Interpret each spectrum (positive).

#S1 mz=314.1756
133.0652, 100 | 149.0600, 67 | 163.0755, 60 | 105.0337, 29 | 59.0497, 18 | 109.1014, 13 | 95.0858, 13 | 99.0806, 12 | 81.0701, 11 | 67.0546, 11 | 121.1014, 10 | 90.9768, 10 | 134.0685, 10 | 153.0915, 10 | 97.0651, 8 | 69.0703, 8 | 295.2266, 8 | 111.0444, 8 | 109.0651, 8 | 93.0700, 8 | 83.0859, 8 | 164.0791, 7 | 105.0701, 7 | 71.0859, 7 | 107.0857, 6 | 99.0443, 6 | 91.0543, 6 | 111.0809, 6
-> Likely formula C19H20O3 ([M+NH4]+, ion C19H24NO3+). Confidence 0.82. Observed at 4.2 min.
Peaks:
  59.0497 C3H7O+
  67.0546 C5H7+
  69.0703 C5H9+
  71.0859 C5H11+
  81.0701 C6H9+
  83.0859 C6H11+
  91.0543 C7H7+
  93.0700 C7H9+
  95.0858 C7H11+
  97.0651 C6H9O+
  99.0443 C5H7O2+
  99.0806 C6H11O+
  105.0337 C7H5O+
  105.0701 C8H9+
  107.0857 C8H11+
  109.0651 C7H9O+
  109.1014 C8H13+
  111.0444 C6H7O2+
  111.0809 C7H11O+
  121.1014 C9H13+
  133.0652 C9H9O+
  149.0600 C9H9O2+
  153.0915 C9H13O2+
  163.0755 C10H11O2+

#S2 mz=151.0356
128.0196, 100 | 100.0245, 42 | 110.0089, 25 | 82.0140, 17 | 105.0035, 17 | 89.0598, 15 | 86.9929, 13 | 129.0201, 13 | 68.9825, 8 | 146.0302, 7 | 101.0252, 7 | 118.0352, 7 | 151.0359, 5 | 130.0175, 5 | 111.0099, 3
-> Probably not a sample metabolite as such: magnesium adduct ion, MgC5H7N2O2+. Confidence 0.79. Observed at 4.2 min.

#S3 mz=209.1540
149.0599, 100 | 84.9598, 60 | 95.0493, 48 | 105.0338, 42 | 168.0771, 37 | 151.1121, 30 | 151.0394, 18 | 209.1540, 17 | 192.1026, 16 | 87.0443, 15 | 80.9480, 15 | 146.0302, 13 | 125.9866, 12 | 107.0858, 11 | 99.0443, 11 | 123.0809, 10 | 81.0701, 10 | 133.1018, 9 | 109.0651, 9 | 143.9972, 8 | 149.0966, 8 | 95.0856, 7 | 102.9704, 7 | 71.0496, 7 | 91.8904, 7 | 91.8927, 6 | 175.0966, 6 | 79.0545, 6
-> Tentative composition C13H21O2+. Much of the strong signal is not assigned to this ion. Observed at 4.3 min.

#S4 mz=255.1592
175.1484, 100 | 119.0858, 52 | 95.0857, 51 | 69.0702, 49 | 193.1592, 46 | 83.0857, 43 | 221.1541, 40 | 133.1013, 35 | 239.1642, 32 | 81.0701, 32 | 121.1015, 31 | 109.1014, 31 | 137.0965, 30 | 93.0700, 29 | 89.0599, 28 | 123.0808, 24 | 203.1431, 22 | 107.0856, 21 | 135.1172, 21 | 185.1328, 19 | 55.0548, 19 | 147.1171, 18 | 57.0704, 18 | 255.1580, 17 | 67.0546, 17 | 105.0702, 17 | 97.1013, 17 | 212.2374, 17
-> Tentative composition C14H23O4+. A better scan would help confirm this. Confidence 0.90. Observed at 4.3 min.
Peaks:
  55.0548 C4H7+
  57.0704 C4H9+
  67.0546 C5H7+
  69.0702 C5H9+
  81.0701 C6H9+
  83.0857 C6H11+
  93.0700 C7H9+
  95.0857 C7H11+
  97.1013 C7H13+
  105.0702 C8H9+
  107.0856 C8H11+
  109.1014 C8H13+
  119.0858 C9H11+
  121.1015 C9H13+
  123.0808 C8H11O+
  133.1013 C10H13+
  135.1172 C10H15+
  137.0965 C9H13O+
  147.1171 C11H15+
  175.1484 C13H19+
  193.1592 C13H21O+
  255.1580 C14H23O4+ (precursor)

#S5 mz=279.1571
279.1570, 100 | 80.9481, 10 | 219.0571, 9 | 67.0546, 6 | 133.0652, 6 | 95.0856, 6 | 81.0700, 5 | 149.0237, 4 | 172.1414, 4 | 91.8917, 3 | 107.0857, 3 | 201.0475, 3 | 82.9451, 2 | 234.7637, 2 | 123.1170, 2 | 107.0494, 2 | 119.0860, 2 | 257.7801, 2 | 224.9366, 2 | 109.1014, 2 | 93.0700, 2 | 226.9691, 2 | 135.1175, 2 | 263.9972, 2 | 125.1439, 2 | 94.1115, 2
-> Tentative composition C14H24NaO4+. This ion alone may not settle the call. Observed at 4.3 min.

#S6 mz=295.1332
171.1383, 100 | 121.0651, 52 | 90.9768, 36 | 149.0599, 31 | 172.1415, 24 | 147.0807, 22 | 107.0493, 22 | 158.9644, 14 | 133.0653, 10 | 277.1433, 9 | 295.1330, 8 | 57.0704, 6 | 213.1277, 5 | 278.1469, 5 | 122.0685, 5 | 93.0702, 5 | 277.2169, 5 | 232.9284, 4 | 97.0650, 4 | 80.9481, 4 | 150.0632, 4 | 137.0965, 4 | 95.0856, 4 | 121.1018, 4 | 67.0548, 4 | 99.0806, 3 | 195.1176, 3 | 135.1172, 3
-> Ion formula C19H19O3+; adduct and structure open. A better scan would help confirm this. Much of the strong signal is not assigned to this ion. Observed at 4.3 min.

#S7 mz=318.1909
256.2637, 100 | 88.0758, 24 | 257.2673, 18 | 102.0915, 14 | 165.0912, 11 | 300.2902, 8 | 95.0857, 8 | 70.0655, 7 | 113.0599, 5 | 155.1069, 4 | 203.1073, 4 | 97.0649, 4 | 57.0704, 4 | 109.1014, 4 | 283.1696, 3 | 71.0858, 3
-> Small ions: 113.0599 C6H9O2+, 102.0915 C5H12NO+, 95.0857 C7H11+, 88.0758 C4H10NO+, 70.0655 C4H8N+. Formula: undetermined. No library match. Observed at 4.3 min.

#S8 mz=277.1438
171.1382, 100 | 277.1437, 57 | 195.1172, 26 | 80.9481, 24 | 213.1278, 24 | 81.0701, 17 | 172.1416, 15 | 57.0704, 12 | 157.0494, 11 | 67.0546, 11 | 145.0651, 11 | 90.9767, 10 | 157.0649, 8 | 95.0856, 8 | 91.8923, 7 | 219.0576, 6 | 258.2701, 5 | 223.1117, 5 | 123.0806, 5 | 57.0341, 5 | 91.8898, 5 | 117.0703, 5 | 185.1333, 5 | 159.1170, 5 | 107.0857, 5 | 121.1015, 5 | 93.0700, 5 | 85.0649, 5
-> Likely formula C16H20O4 ([M+H]+, ion C16H21O4+). Observed at 4.3 min.

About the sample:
Species: Homo sapiens
MS platform: Q Exactive
Study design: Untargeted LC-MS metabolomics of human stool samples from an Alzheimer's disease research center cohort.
Material: stool
Project: U19 Stanford ADRC Samples
MassIVE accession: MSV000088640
